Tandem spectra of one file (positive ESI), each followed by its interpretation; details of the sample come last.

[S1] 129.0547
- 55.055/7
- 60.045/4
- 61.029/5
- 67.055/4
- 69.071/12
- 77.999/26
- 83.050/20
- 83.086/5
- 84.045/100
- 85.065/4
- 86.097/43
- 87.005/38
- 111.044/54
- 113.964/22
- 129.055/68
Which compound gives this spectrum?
Precursor loses H2O to 111.044, CH2O2 to 83.050. By mass alone: 111.044 C6H7O2+, 84.045 C4H6NO+. Observed at 1.0 min.

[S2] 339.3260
- 55.055/19 = C4H7+
- 57.071/100 = C4H9+
- 67.055/17 = C5H7+
- 69.071/59 = C5H9+
- 71.086/87 = C5H11+
- 81.071/46 = C6H9+
- 83.086/70 = C6H11+
- 85.102/58 = C6H13+
- 93.070/15 = C7H9+
- 95.086/54 = C7H11+
- 97.065/21 = C6H9O+
- 97.102/59 = C7H13+
- 107.086/24 = C8H11+
- 109.102/36 = C8H13+
- 111.081/16 = C7H11O+
- 111.117/24 = C8H15+
- 121.101/40 = C9H13+
- 123.117/18 = C9H15+
- 125.096/25 = C8H13O+
- 135.117/50 = C10H15+
- 139.112/25 = C9H15O+
- 149.133/39 = C11H17+
- 153.128/17 = C10H17O+
- 163.148/28 = C12H19+
- 177.164/16 = C13H21+
- 191.180/13
- 293.211/14
- 303.305/16 = C22H39+ loss of 2 H2O
What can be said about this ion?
[M+H-H2O]+ of C22H44O3; a weak lead is 8-hydroxydocosanoic acid, CCCCCCCCCCCCCCC(O)CCCCCCC(=O)O or something close to it. Class: Fatty Acyls. Confidence 0.51. Observed at 0.9 min.

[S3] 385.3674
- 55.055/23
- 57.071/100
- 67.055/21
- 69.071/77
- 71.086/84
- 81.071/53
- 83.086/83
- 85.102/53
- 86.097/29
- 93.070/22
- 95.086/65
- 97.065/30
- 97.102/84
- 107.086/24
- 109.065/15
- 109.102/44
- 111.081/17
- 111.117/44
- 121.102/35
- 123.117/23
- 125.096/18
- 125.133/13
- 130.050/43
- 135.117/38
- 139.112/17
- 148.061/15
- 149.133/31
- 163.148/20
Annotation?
By mass alone: 163.148 C12H19+, 149.133 C11H17+, 148.061 C5H10NO4+, 139.112 C9H15O+, 135.117 C10H15+, 130.050 C5H8NO3+, 125.133 C9H17+, 125.096 C8H13O+, 123.117 C9H15+, 121.102 C9H13+, 111.117 C8H15+, 111.081 C7H11O+, 109.102 C8H13+, 109.065 C7H9O+, 107.086 C8H11+, 97.102 C7H13+, 97.065 C6H9O+, 95.086 C7H11+, 93.070 C7H9+, 86.097 C5H12N+, 85.102 C6H13+, 83.086 C6H11+, 81.071 C6H9+. Observed at 1.0 min.

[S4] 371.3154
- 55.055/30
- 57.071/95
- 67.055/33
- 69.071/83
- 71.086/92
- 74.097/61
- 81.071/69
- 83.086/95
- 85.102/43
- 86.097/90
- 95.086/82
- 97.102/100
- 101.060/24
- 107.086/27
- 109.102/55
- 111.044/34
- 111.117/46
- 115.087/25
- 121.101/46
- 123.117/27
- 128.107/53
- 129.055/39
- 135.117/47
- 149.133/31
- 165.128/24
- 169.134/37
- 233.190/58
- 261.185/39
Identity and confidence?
By mass alone: 169.134 C9H17N2O+, 165.128 C11H17O+, 149.133 C11H17+, 135.117 C10H15+, 129.055 C6H9O3+, 128.107 C7H14NO+, 123.117 C9H15+, 121.101 C9H13+, 115.087 C5H11N2O+, 111.117 C8H15+, 111.044 C6H7O2+, 109.102 C8H13+, 107.086 C8H11+, 101.060 C5H9O2+, 97.102 C7H13+, 95.086 C7H11+, 86.097 C5H12N+, 85.102 C6H13+, 83.086 C6H11+, 81.071 C6H9+. Observed at 1.0 min.

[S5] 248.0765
- 81.071/7 = C6H9+
- 84.045/42 = C4H6NO+
- 93.070/4 = C7H9+
- 95.086/8 = C7H11+
- 100.040/4 = C4H6NO2+
- 101.024/45 = C4H5O3+
- 102.055/57 = C4H8NO2+
- 107.086/6 = C8H11+
- 109.102/5
- 121.102/9
- 130.050/100 = C5H8NO3+
- 131.054/5
- 135.117/11
- 138.055/53 = C7H8NO2+
- 148.061/28 = C5H10NO4+
- 149.133/7
- 159.092/20
- 166.050/44 = C8H8NO3+ loss of CH6O4
- 184.061/25 = C8H10NO4+ loss of CH2O2 + H2O
- 188.071/29
- 189.074/4
- 201.102/15
- 202.071/8 = C8H12NO5+ loss of CH2O2
- 212.055/8 = C9H10NO5+ loss of 2 H2O
- 228.012/4
- 230.066/8
What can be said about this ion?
Tentatively N(2)-Succinylglutamate, O=C(O)CCC(=O)NC(CCC(=O)O)C(=O)O (C9H13NO7, [M+H]+). Class: Carboxylic acids and derivatives. Confidence 0.61. Observed at 1.0 min.
Structure candidates for C9H13NO7 [M+H]+, most likely first: N(2)-Succinylglutamate, O=C(O)CCC(=O)NC(CCC(=O)O)C(=O)O (0.61) | something else (0.39)

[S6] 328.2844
- 57.071/37 = C4H9+
- 67.055/18 = C5H7+
- 69.071/35 = C5H9+
- 71.086/21 = C5H11+
- 81.071/34 = C6H9+
- 83.086/26 = C6H11+
- 93.070/14 = C7H9+
- 95.086/43 = C7H11+
- 97.102/20 = C7H13+
- 98.985/15
- 107.086/16 = C8H11+
- 109.102/34 = C8H13+
- 111.117/14 = C8H15+
- 116.071/13
- 119.086/12 = C9H11+
- 121.101/20 = C9H13+
- 123.117/17 = C9H15+
- 127.112/22 = C8H15O+
- 135.117/21 = C10H15+
- 137.096/14 = C9H13O+
- 141.127/12 = C9H17O+
- 153.128/15 = C10H17O+
- 172.133/13 = C9H18NO2+
- 186.149/30 = C10H20NO2+
- 279.232/24 = C18H31O2+ loss of CH7NO
- 284.295/14 = C18H38NO+ loss of CO2
- 285.298/100
- 286.302/27
What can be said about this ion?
Ion formula probably C19H38NO3+. Confidence 0.87. Observed at 1.0 min.

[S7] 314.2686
- 57.071/34 = C4H9+
- 67.055/17 = C5H7+
- 69.071/20 = C5H9+
- 71.086/21 = C5H11+
- 81.071/32 = C6H9+
- 83.086/20 = C6H11+
- 85.102/12 = C6H13+
- 91.055/13 = C7H7+
- 93.071/11 = C7H9+
- 95.086/33 = C7H11+
- 97.102/17 = C7H13+
- 107.086/13 = C8H11+
- 109.102/24 = C8H13+
- 119.086/8 = C9H11+
- 121.101/17 = C9H13+
- 123.117/13 = C9H15+
- 125.096/8 = C8H13O+
- 127.112/11 = C8H15O+
- 133.101/8 = C10H13+
- 135.117/14 = C10H15+
- 139.112/9 = C9H15O+
- 141.127/11 = C9H17O+
- 149.133/8 = C11H17+
- 261.221/11 = C18H29O+ loss of 2 H2O + NH3
- 271.286/14
- 277.216/15
- 279.232/15 = C18H31O2+ loss of H2O + NH3
- 312.326/100
Annotation?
Ion formula C18H36NO3+; adduct and structure open. Confidence 1.00. Observed at 1.0 min.

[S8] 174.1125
- 67.055/7 = C5H7+
- 86.097/100 = C5H12N+ loss of C3H4O3
- 87.100/4
- 109.102/18
- 128.107/47 = C7H14NO+ loss of CH2O2
- 129.102/5
- 131.930/8
- 132.102/36 = C6H14NO2+ loss of C2H2O
- 155.107/9
What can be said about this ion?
[M+H]+ of C8H15NO3; a weak lead is N-acetyl-l-leucine, CC(=O)NC(CC(C)C)C(=O)O or something close to it. Class: Carboxylic acids and derivatives. Confidence 0.62. Observed at 1.0 min.
Structure candidates for C8H15NO3 [M+H]+, most likely first: N-acetyl-l-leucine, CC(=O)NC(CC(C)C)C(=O)O (0.62) | N-Acetyl-allo-isoleucine, CCC(C)C(NC(C)=O)C(=O)O (0.06) | N-acetyl-d-norleucine, CCCCC(NC(C)=O)C(=O)O (0.06) | something else (0.26)

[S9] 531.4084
- 57.071/29 = C4H9+
- 69.071/6 = C5H9+
- 71.086/25 = C5H11+
- 73.029/23 = C3H5O2+
- 85.102/18 = C6H13+
- 97.102/7 = C7H13+
- 102.128/5
- 105.001/100 = C3H5O2S+
- 111.117/4 = C8H15+
Best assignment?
[M+H]+ of C30H58O5S; probably CCCCCCCCCCCCOC(=O)CCSCCC(=O)OCCCCCCC(O)CCCCC or a near isomer. Class: Carboxylic acids and derivatives. Confidence 0.86. Observed at 0.9 min.
Structure candidates for C30H58O5S [M+H]+, most likely first: Didodecyl 3,3'-sulphinylbispropionate, CCCCCCCCCCCCOC(=O)CC[S+]([O-])CCC(=O)OCCCCCCCCCCCC (0.30) | CCCCCCCCCCCCOC(=O)CCSCCC(=O)OCCCCCCC(O)CCCCC (0.05) | CCCCCCCCCCCCOC(=O)CCSCC(O)C(=O)OCCCCCCCCCCCC (0.04) | CC(C)CCCCCCCCCOC(=O)CC[S+]([O-])CCC(=O)OCCCCCCCCCC(C)C (in silico) (0.03) | CCCCCCCCCCCCOC(=O)CCSCCC(=O)OCCCCCCCCCCCCO (in silico) (0.03) | something else (0.55)

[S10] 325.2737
- 55.055/14 = C4H7+
- 57.071/55 = C4H9+
- 67.055/35 = C5H7+
- 69.071/46 = C5H9+
- 71.086/59 = C5H11+
- 81.071/68 = C6H9+
- 83.086/36 = C6H11+
- 93.070/28 = C7H9+
- 95.086/57 = C7H11+
- 97.102/31 = C7H13+
- 99.081/16 = C6H11O+
- 107.086/26 = C8H11+
- 109.102/40 = C8H13+
- 121.101/41 = C9H13+
- 123.117/26 = C9H15+
- 125.096/14 = C8H13O+
- 135.117/37 = C10H15+
- 141.127/40 = C9H17O+
- 149.133/19 = C11H17+
- 151.112/16 = C10H15O+
- 153.127/45 = C10H17O+
- 169.159/14 = C11H21O+
- 183.138/53 = C11H19O2+
- 233.226/13 = C17H29+ loss of C3H8O3
- 251.237/20 = C17H31O+ loss of C3H6O2
- 279.232/22 = C18H31O2+ loss of C2H6O
- 284.295/100
- 285.299/18
What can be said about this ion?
Ion formula C20H37O3+; adduct and structure open. Class: Fatty Acyls. Confidence 0.99. Observed at 0.9 min.

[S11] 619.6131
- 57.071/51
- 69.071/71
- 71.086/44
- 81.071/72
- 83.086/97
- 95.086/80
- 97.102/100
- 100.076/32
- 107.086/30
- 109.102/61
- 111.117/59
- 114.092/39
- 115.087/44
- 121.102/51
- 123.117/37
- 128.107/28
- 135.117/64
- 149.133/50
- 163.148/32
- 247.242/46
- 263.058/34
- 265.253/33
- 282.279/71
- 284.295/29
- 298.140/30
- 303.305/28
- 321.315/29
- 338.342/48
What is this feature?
By mass alone: 163.148 C12H19+, 149.133 C11H17+, 135.117 C10H15+, 128.107 C7H14NO+, 123.117 C9H15+, 121.102 C9H13+, 115.087 C5H11N2O+, 114.092 C6H12NO+, 111.117 C8H15+, 109.102 C8H13+, 107.086 C8H11+, 100.076 C5H10NO+, 97.102 C7H13+, 95.086 C7H11+, 83.086 C6H11+. Formula candidates: C40H79N2O2+, score 0.42. Observed at 1.0 min.

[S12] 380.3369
- 57.071/100 = C4H9+
- 69.071/47 = C5H9+
- 71.086/97 = C5H11+
- 81.071/45 = C6H9+
- 83.086/62 = C6H11+
- 85.102/67 = C6H13+
- 89.060/33
- 95.086/45 = C7H11+
- 97.065/20 = C6H9O+
- 97.102/53 = C7H13+
- 107.086/19 = C8H11+
- 109.102/33 = C8H13+
- 111.081/17 = C7H11O+
- 111.117/26 = C8H15+
- 121.101/36 = C9H13+
- 123.117/17 = C9H15+
- 125.096/26 = C8H13O+
- 135.117/49 = C10H15+
- 139.112/29 = C9H15O+
- 149.133/42 = C11H17+
- 153.127/26 = C10H17O+
- 163.148/30 = C12H19+
- 167.143/18 = C11H19O+
- 177.164/22 = C13H21+
- 191.180/16 = C14H23+
- 303.305/28
- 321.315/18
- 340.357/25
Annotation?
Ion formula probably C20H46NO5+. This spectrum alone may not be enough to confirm it. Confidence 0.64. Observed at 1.0 min.
Structure candidates for C20H42O5 [M+NH4]+, most likely first: 3,6,9,12-Tetraoxatetracosan-1-ol, CCCCCCCCCCCCOCCOCCOCCOCCO (0.31) | something else (0.69)

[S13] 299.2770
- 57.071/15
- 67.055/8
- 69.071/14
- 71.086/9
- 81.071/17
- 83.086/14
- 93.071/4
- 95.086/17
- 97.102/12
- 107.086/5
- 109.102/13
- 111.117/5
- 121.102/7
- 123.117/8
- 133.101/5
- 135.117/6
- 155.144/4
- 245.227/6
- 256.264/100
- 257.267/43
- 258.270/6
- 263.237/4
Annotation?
By mass alone: 97.102 C7H13+, 95.086 C7H11+, 83.086 C6H11+. Observed at 1.0 min.

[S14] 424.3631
- 57.071/34 = C4H9+
- 67.055/5 = C5H7+
- 69.071/12 = C5H9+
- 70.066/4
- 71.086/34 = C5H11+
- 73.066/5 = C4H9O+
- 81.071/13 = C6H9+
- 83.086/11 = C6H11+
- 85.102/25 = C6H13+
- 86.097/5
- 89.060/100
- 90.064/4
- 93.070/4 = C7H9+
- 95.050/4 = C6H7O+
- 95.086/15 = C7H11+
- 97.102/10 = C7H13+
- 107.086/6 = C8H11+
- 109.102/11 = C8H13+
- 111.117/7 = C8H15+
- 116.071/5
- 121.102/6 = C9H13+
- 123.117/7 = C9H15+
- 133.086/44
- 135.117/5 = C10H15+
- 149.024/6
- 177.113/6
- 239.149/5 = C10H23O6+
- 280.145/4
Which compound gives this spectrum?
[M+NH4]+ of C22H46O6; a weak lead is Laureth-5, CCCCCCCCCCCCOCCOCCOCCOCCOCCO or something close to it. Class: Organooxygen compounds. Confidence 0.65. Observed at 1.1 min.
Structure candidates for C22H46O6 [M+NH4]+, most likely first: Laureth-5, CCCCCCCCCCCCOCCOCCOCCOCCOCCO (0.65) | CCCCCC(C)CCCCCOCCOCCOCCOCCOCCO (0.07) | CCCCCCCCC(C)CCOCCOCCOCCOCCOCCO (0.06) | CCCCCCC(C)CCCCOCCOCCOCCOCCOCCO (0.03) | something else (0.19)

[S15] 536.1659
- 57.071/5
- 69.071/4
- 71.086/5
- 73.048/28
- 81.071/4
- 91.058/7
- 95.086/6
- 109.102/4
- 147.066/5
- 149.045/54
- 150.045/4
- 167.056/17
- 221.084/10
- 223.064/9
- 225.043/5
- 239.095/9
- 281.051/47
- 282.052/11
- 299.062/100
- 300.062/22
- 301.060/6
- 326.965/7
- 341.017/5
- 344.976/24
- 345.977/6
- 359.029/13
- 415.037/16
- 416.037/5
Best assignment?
By mass alone: 149.045 C5H9O5+, 147.066 C6H11O4+, 95.086 C7H11+. Observed at 0.9 min.

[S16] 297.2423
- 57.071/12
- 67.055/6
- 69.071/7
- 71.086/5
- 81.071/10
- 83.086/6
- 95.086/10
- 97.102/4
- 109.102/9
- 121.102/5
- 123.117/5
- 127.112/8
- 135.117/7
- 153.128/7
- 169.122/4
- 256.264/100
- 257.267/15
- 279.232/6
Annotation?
Ion formula C18H33O3+; adduct and structure open. Some main peaks are unassigned, so the spectrum may be mixed. Observed at 0.9 min.

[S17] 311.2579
- 55.055/18 = C4H7+
- 57.071/62 = C4H9+
- 67.055/21 = C5H7+
- 69.071/67 = C5H9+
- 71.086/50 = C5H11+
- 81.071/55 = C6H9+
- 83.086/78 = C6H11+
- 85.102/26 = C6H13+
- 93.071/23 = C7H9+
- 95.086/59 = C7H11+
- 97.065/19 = C6H9O+
- 97.102/61 = C7H13+
- 100.076/17
- 107.086/26 = C8H11+
- 109.102/37 = C8H13+
- 111.081/20 = C7H11O+
- 111.117/32 = C8H15+
- 114.092/18
- 121.102/44 = C9H13+
- 123.117/22 = C9H15+
- 125.096/23 = C8H13O+
- 135.117/45 = C10H15+
- 139.112/18 = C9H15O+
- 149.133/32 = C11H17+
- 153.128/29 = C10H17O+
- 163.148/19 = C12H19+
- 270.279/100
- 275.274/21
What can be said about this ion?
Ion formula C19H35O3+; adduct and structure open. Confidence 1.00. Observed at 0.9 min.

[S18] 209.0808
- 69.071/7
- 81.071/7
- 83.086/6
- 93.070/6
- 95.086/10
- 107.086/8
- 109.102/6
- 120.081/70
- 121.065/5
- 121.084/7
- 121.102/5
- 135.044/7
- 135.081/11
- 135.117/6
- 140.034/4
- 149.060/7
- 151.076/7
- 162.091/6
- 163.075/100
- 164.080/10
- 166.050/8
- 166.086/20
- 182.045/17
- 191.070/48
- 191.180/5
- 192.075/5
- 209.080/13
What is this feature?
Precursor loses H2O to 191.070, CH2O2 to 163.075, C2H2O3 to 135.081. By mass alone: 166.050 C8H8NO3+, 135.081 C9H11O+, 121.102 C9H13+, 109.102 C8H13+, 107.086 C8H11+, 95.086 C7H11+, 93.070 C7H9+, 83.086 C6H11+. Observed at 1.0 min.

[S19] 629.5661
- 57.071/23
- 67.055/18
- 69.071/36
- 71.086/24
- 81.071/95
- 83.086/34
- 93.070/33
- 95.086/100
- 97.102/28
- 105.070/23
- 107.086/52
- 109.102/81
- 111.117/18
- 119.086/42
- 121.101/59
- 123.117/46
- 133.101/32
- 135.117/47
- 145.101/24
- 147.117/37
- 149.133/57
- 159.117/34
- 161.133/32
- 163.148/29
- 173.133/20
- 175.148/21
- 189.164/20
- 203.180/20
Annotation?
Formula candidates: C45H73O+, score 0.83. If right, neutral C45H72O, [M+H]+. If C45H73O+: fragment formulas: 203.180 C15H23+, 189.164 C14H21+, 175.148 C13H19+, 173.133 C13H17+, 163.148 C12H19+, 161.133 C12H17+, 159.117 C12H15+, 149.133 C11H17+, 147.117 C11H15+, 145.101 C11H13+, 135.117 C10H15+, 133.101 C10H13+, 123.117 C9H15+, 121.101 C9H13+, 119.086 C9H11+, 111.117 C8H15+, 109.102 C8H13+, 107.086 C8H11+, 105.070 C8H9+, 97.102 C7H13+, 95.086 C7H11+, 93.070 C7H9+, 83.086 C6H11+, 81.071 C6H9+, 71.086 C5H11+, 69.071 C5H9+, 67.055 C5H7+, 57.071 C4H9+. Observed at 0.9 min.

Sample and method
Source: Streptomyces nojiriensis
MS platform: Q Exactive HF
Study design: Culture extracts of Streptomyces nojiriensis JCM 3382 were profiled by LC-MS/MS and GNPS molecular networking to detect secondary metabolites such as nojirimycin, tambromycins, setomimycin and linearmycins. The three runs are replicate extracts of one strain with no comparison groups.
Genome: CP071139
Material: culture extract
Genotype: wild type
Strain: JCM 3382
Project: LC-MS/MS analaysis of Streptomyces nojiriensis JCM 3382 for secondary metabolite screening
Keywords: Streptomyces nojiriensis JCM 3382, antibiotics, nojirimycin, biosynthetic gene cluster, secondary metabolism, comparative genomics
